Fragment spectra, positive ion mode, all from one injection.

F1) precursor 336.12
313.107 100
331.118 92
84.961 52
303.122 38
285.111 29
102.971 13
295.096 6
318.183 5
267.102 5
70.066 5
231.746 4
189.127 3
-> Probably not a sample metabolite as such: calcium adduct ion, CaC11H24N2O7+. Estimated probability 0.58. Observed at 874 s.

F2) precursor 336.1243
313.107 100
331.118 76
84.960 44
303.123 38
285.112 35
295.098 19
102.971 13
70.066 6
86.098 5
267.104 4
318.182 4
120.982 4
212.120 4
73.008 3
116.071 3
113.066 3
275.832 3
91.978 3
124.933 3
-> Probably not a sample metabolite as such: calcium adduct ion, CaC14H22N3O4+. Estimated probability 0.66. Observed at 875 s.

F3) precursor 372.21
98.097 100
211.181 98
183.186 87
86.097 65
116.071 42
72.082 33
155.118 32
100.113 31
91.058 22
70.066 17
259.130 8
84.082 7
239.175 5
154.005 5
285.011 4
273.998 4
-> Small ions: 116.071 C5H10NO2+, 100.113 C6H14N+, 98.097 C6H12N+, 86.097 C5H12N+, 84.082 C5H10N+, 72.082 C4H10N+, 70.066 C4H8N+. Possible markers: 86.097 (leucine or isoleucine immonium), 70.066 (proline immonium). Formula: undetermined. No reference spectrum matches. Observed at 876 s.

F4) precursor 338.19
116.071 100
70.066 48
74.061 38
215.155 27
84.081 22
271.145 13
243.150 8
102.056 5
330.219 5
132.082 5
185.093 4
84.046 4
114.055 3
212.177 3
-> Small ions: 116.071 C5H10NO2+, 102.056 C4H8NO2+, 84.081 C5H10N+, 74.061 C3H8NO+, 70.066 C4H8N+. Possible markers: 84.081 (lysine or pipecolate immonium), 70.066 (proline immonium). Formula: undetermined. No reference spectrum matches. Observed at 876 s.

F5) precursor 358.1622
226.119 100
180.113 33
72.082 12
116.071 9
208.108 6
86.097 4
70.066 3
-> Small ions: 116.071 C5H10NO2+, 72.082 C4H10N+. Formula: undetermined. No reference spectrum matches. Observed at 878 s.

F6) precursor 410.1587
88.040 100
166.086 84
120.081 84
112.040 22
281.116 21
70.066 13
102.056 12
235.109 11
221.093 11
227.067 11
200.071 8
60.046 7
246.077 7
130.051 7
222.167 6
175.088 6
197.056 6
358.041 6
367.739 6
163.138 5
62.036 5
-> Small ions: 112.040 C5H6NO2+, 102.056 C4H8NO2+, 88.040 C3H6NO2+, 70.066 C4H8N+, 60.046 C2H6NO+. Formula: undetermined. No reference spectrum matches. Observed at 882 s.

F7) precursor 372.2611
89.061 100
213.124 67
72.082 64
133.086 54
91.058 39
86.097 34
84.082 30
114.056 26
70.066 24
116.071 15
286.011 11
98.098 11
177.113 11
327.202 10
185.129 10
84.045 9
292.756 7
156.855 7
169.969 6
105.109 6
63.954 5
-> Small ions: 116.071 C5H10NO2+, 114.056 C5H8NO2+, 98.098 C6H12N+, 89.061 C4H9O2+, 86.097 C5H12N+, 84.082 C5H10N+, 84.045 C4H6NO+, 72.082 C4H10N+, 70.066 C4H8N+. Possible markers: 89.061 (polyethylene glycol unit), 86.097 (leucine or isoleucine immonium), 84.082 (lysine or pipecolate immonium). Formula: undetermined. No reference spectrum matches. Observed at 891 s.

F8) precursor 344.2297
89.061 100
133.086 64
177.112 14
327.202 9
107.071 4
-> Small ions: 89.061 C4H9O2+. Possible markers: 89.061 (polyethylene glycol unit). Formula: undetermined. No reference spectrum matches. Observed at 893 s.

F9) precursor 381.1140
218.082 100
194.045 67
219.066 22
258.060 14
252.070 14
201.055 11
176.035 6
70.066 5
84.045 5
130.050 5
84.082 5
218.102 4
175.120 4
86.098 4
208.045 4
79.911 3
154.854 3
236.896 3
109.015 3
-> Small ions: 70.066 C4H8N+. Formula: undetermined. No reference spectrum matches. Observed at 898 s.

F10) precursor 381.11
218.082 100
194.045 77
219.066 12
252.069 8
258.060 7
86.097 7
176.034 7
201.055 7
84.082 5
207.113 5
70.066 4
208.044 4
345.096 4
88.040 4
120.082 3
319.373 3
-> Small ions: 86.097 C5H12N+, 84.082 C5H10N+. Formula: undetermined. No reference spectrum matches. Observed at 899 s.

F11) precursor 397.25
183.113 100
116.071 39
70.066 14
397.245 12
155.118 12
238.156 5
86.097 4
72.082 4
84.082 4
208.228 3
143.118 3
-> Small ions: 116.071 C5H10NO2+, 70.066 C4H8N+. Formula: undetermined. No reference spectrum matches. Observed at 899 s.

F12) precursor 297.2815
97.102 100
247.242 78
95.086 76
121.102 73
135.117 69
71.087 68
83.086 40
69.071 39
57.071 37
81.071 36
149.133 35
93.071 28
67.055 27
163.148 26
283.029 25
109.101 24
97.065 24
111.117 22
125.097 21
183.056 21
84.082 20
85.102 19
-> Small ions: 111.117 C8H15+, 97.102 C7H13+, 95.086 C7H11+, 93.071 C7H9+, 85.102 C6H13+, 84.082 C5H10N+, 83.086 C6H11+, 81.071 C6H9+, 71.087 C5H11+, 69.071 C5H9+, 67.055 C5H7+, 57.071 C4H9+. Possible markers: 84.082 (lysine or pipecolate immonium). Formula: undetermined. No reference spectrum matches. Observed at 900 s.

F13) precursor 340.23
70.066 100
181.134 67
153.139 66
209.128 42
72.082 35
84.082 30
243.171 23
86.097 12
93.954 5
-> Small ions: 86.097 C5H12N+, 84.082 C5H10N+, 72.082 C4H10N+, 70.066 C4H8N+. Possible markers: 84.082 (lysine or pipecolate immonium), 70.066 (proline immonium). Formula: undetermined. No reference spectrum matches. Observed at 904 s.

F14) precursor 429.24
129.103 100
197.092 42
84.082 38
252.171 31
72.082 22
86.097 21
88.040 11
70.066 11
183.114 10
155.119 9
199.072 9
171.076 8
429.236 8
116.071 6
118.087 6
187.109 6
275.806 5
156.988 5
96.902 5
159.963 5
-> Small ions: 118.087 C5H12NO2+, 116.071 C5H10NO2+, 88.040 C3H6NO2+, 86.097 C5H12N+, 84.082 C5H10N+, 72.082 C4H10N+, 70.066 C4H8N+. Possible markers: 86.097 (leucine or isoleucine immonium), 84.082 (lysine or pipecolate immonium). Formula: undetermined. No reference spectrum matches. Observed at 907 s.

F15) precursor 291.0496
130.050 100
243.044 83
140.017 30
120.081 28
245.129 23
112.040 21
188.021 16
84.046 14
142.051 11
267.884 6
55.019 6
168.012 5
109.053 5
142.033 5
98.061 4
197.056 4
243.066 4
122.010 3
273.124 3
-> Small ions: 112.040 C5H6NO2+, 84.046 C4H6NO+, 55.019 C3H3O+. Formula: undetermined. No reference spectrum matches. Observed at 908 s.

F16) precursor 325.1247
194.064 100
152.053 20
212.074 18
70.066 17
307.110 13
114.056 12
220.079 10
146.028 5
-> Small ions: 70.066 C4H8N+. Possible markers: 70.066 (proline immonium). Formula: undetermined. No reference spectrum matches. Observed at 909 s.

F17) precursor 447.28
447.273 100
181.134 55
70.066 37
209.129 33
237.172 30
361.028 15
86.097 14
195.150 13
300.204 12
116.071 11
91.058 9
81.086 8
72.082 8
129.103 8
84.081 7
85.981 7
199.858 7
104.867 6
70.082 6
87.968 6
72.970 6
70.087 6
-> Small ions: 116.071 C5H10NO2+, 86.097 C5H12N+, 84.081 C5H10N+, 72.082 C4H10N+, 70.066 C4H8N+. Possible markers: 86.097 (leucine or isoleucine immonium), 70.066 (proline immonium). Formula: undetermined. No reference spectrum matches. Observed at 909 s.

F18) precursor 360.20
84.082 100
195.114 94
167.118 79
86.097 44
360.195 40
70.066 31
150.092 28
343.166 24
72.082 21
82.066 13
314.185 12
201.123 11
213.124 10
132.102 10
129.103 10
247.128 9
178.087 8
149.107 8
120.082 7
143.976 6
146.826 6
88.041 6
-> Small ions: 88.041 C3H6NO2+, 86.097 C5H12N+, 84.082 C5H10N+, 82.066 C5H8N+, 72.082 C4H10N+, 70.066 C4H8N+. Possible markers: 86.097 (leucine or isoleucine immonium), 84.082 (lysine or pipecolate immonium), 70.066 (proline immonium). Formula: undetermined. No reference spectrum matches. Observed at 911 s.

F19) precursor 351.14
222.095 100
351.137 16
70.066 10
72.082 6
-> Small ions: 72.082 C4H10N+, 70.066 C4H8N+. Formula: undetermined. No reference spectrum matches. Observed at 913 s.

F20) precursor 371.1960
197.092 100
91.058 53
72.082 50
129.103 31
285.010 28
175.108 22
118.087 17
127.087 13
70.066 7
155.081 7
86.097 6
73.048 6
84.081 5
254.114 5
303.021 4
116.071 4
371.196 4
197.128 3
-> Small ions: 118.087 C5H12NO2+, 86.097 C5H12N+, 84.081 C5H10N+, 72.082 C4H10N+, 70.066 C4H8N+. Formula: undetermined. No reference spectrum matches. Observed at 913 s.

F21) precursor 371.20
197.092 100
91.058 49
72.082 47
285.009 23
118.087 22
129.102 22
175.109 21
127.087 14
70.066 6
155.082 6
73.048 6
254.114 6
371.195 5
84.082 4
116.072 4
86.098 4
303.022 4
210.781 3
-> Small ions: 118.087 C5H12NO2+, 72.082 C4H10N+, 70.066 C4H8N+. Formula: undetermined. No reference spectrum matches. Observed at 915 s.

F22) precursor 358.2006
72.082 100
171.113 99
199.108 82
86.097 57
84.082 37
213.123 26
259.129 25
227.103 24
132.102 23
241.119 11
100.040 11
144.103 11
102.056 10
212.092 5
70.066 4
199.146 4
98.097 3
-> Small ions: 102.056 C4H8NO2+, 100.040 C4H6NO2+, 86.097 C5H12N+, 84.082 C5H10N+, 72.082 C4H10N+. Possible markers: 86.097 (leucine or isoleucine immonium), 84.082 (lysine or pipecolate immonium). Formula: undetermined. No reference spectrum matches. Observed at 916 s.

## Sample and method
Source: Streptomyces coelicolor
MS platform: Diones UltiMate 3000
Preparation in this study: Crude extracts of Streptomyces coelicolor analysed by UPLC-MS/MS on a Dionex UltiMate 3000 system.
Study: Streptomyces data August 2019
